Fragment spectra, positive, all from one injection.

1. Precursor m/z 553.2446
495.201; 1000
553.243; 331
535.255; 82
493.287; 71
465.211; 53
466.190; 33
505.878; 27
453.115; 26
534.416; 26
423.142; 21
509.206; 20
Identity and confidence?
Unassigned. Elutes at 3.9 min.

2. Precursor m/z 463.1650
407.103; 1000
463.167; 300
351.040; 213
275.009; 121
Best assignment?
Candidate ion formulas, none certain: C29H23N2O4+ 0.20. Neutral losses: C4H8 to 407.103. Elutes at 4.1 min.

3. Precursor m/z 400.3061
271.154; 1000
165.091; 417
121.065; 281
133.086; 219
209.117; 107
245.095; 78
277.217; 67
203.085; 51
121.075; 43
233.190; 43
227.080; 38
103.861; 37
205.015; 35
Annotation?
[M+NH4]+ of C22H38O5; a weak lead is Triton X-45(n=4), CC(C)(C)CC(C)(C)c1ccc(OCCOCCOCCOCCO)cc1 or something close to it. Elutes at 4.0 min.
Peaks:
  m/z 121.065 C8H9O+
  m/z 165.091 C10H13O2+
  m/z 209.117 C12H17O3+
  m/z 271.154 C14H23O5+
Chance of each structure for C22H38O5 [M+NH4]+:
  0.42 Triton X-45(n=4), CC(C)(C)CC(C)(C)c1ccc(OCCOCCOCCOCCO)cc1
  0.04 CCCCCC(C)(C)c1ccc(OCCOCCOCCOCCO)cc1
  0.54 something else

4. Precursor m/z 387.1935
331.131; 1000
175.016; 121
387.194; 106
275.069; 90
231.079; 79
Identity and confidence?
Candidate ion formulas, none certain: C19H32O6P+ 0.56; C24H28NaO3+ 0.09. Top candidate: [M+H]+ of C19H31O6P. Under C19H32O6P+: peaks explained: 331.131 C15H24O6P+, 275.069 C11H16O6P+, 231.079 C10H16O4P+, 175.016 C6H8O4P+. Neutral losses: C4H8 to 331.131. Elutes at 3.9 min.

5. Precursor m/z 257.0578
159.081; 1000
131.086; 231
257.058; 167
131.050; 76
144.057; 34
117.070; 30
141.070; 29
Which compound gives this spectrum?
Candidate ion formulas, none certain: C11H14O5P+ 0.58; C12H14ClO4+ 0.34; C13H14KO3+ 0.08. Top candidate: [M+H]+ of C11H13O5P. Under C11H14O5P+: fragments: 159.081 C11H11O+, 131.086 C10H11+, 131.050 C9H7O+. Neutral losses: H3PO4 to 159.081. Elutes at 3.0 min.

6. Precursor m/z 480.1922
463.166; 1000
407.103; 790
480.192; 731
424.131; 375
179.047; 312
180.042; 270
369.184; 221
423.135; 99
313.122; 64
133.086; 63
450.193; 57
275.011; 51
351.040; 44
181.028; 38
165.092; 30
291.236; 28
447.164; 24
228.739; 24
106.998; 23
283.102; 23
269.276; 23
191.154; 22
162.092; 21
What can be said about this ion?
Neutral losses: NH3 to 463.166, C4H8 to 424.131. Fragments with one fitting formula: 133.086 C6H13O3+. Elutes at 4.2 min.

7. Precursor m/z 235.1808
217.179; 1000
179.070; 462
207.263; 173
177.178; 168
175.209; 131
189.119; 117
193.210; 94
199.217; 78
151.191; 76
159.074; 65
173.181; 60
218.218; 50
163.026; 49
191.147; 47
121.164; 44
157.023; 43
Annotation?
Ion formula probably C14H23N2O+. This scan alone may not settle the call. Elutes at 4.1 min.

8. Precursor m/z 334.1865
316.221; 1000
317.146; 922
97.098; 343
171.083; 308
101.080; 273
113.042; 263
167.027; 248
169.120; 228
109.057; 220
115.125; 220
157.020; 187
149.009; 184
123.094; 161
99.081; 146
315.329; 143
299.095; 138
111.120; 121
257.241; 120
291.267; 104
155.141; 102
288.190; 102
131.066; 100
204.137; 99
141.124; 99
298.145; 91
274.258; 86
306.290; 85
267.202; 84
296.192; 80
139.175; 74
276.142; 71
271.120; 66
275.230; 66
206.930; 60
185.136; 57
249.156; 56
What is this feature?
Ion formula C15H28NO7+; adduct and structure open. This scan alone may not settle the call. Much of the strong signal is not assigned to this ion. Elutes at 3.4 min.

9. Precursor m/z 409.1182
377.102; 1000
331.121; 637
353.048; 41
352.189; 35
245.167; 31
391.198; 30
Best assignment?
Likely metal adduct ion. This scan alone may not settle the call. Elutes at 4.3 min.

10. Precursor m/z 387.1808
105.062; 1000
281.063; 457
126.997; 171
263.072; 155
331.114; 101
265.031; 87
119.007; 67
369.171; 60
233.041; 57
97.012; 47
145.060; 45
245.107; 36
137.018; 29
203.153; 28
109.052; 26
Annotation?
Ion formula probably C22H27O6+. This scan alone may not settle the call. Much of the strong signal is not assigned to this ion. Elutes at 3.6 min.

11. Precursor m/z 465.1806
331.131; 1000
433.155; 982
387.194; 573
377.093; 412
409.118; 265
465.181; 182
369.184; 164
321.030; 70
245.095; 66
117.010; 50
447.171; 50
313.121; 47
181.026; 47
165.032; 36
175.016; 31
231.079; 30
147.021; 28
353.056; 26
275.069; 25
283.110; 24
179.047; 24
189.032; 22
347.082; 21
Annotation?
Candidate ion formulas, none certain: C20H35O8P2+ 0.64. Top candidate: [M+H]+ of C20H34O8P2. Under C20H35O8P2+: main product ions: 447.171 C20H33O7P2+, 433.155 C19H31O7P2+, 409.118 C16H27O8P2+, 377.093 C15H23O7P2+, 369.184 C19H30O5P+, 321.030 C11H15O7P2+, 313.121 C15H22O5P+, 245.095 C11H18O4P+, 181.026 C5H10O5P+. Neutral losses: CH4O to 433.155, C4H8 to 409.118. Elutes at 4.3 min.

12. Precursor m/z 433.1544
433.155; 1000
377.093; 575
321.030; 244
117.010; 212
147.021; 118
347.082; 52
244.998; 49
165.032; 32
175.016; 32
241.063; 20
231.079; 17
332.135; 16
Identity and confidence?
Ion formula probably C19H31O7P2+. Elutes at 4.3 min.
Peaks:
  m/z 147.021 C5H8O3P+
  m/z 165.032 C5H10O4P+
  m/z 175.016 C6H8O4P+
  m/z 244.998 C5H11O7P2+
  m/z 321.030 C11H15O7P2+
  m/z 347.082 C14H21O6P2+
  m/z 377.093 C15H23O7P2+
  m/z 433.155 precursor
Chance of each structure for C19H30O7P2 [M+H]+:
  0.16 CC(C)(C)c1ccc(OP2(=O)OCC3(COP(=O)(O)C3)CO2)c(C(C)(C)C)c1 (in silico)
  0.84 something else

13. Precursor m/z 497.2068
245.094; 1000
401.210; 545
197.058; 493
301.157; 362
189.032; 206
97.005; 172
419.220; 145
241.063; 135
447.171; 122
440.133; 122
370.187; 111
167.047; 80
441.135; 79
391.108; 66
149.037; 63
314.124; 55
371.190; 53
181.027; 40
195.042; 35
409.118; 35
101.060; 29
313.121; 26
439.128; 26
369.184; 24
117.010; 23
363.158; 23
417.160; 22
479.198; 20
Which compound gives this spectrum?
Ion formula probably C21H39O9P2+. Elutes at 4.1 min.
Peaks:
  m/z 97.005 CH6O3P+
  m/z 149.037 C5H10O3P+
  m/z 167.047 C5H12O4P+
  m/z 189.032 C7H10O4P+
  m/z 197.058 C6H14O5P+
  m/z 241.063 C11H14O4P+
  m/z 245.094 C11H18O4P+
  m/z 301.157 C15H26O4P+
  m/z 401.210 C20H34O6P+
  m/z 447.171 C20H33O7P2+

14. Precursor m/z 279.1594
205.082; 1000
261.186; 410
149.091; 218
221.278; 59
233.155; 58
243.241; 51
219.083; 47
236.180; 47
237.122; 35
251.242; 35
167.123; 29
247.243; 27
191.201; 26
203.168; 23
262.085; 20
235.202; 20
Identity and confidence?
Ion formula probably C16H23O4+. Much of the strong signal is not assigned to this ion. Elutes at 4.0 min.

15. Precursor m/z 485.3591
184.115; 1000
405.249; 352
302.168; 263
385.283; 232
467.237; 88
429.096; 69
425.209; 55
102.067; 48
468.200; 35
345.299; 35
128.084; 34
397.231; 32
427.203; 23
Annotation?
Ion formula C26H49N2O6+; adduct and structure open. This scan alone may not settle the call. Much of the strong signal is not assigned to this ion. Elutes at 3.4 min.

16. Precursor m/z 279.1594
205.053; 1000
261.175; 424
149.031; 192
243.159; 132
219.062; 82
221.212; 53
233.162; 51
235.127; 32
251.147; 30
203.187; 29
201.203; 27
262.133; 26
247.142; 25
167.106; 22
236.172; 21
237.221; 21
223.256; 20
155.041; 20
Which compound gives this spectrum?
Ion formula C16H23O4+; adduct and structure open. This scan alone may not settle the call. Much of the strong signal is not assigned to this ion. Elutes at 3.4 min.

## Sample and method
Source: Homo sapiens
Acquired on: LTQ Velos ETD
Clinical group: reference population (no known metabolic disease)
Material: cerebrospinal fluid
Method: lipidomics LC-MS/MS positive mode
Data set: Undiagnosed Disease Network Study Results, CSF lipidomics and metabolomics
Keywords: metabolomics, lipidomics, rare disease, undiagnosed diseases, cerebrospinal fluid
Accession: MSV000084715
